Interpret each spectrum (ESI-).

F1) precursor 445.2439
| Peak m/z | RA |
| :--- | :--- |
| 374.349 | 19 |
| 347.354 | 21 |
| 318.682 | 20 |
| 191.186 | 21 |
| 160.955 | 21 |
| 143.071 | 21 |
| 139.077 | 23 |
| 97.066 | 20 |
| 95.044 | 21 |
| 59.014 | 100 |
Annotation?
Best ion formula, uncertain: C22H37O9-. The spectrum may be mixed. It comes off at 8.0 min. Energy setting: 30.
Peaks:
- 59.014: C2H3O2-
- 97.066: C6H9O-
- 139.077: C8H11O2-
- 143.071: C7H11O3-

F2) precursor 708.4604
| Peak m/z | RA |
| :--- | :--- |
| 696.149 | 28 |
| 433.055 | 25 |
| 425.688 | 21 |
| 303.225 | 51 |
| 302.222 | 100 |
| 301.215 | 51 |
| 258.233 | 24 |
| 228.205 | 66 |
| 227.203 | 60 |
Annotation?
Best ion formula, uncertain: C39H67NO8P-. A better scan would help confirm this. Some main peaks are unassigned, so the spectrum may be mixed. It comes off at 8.0 min. Energy setting: 30.

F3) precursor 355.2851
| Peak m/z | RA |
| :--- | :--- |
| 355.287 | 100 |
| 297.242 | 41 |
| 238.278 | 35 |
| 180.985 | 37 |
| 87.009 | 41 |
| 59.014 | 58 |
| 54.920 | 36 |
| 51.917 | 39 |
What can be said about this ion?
Best ion formula, uncertain: C21H39O4-. The spectrum may be mixed. It comes off at 8.0 min. Energy setting: 30.

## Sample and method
Sample origin: Caenorhabditis elegans
Mass spectrometer: Thermo Orbitrap ID-X Tribrid
Study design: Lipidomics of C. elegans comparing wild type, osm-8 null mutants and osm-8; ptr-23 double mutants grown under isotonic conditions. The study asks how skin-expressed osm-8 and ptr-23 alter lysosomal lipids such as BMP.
Sample metadata: genotype: wild type; method: negative mode lipidomics, C18; material: whole worms (day 1 adults); medium: NGM plates with OP50, 51 mM NaCl; time: day 1 adult
Project: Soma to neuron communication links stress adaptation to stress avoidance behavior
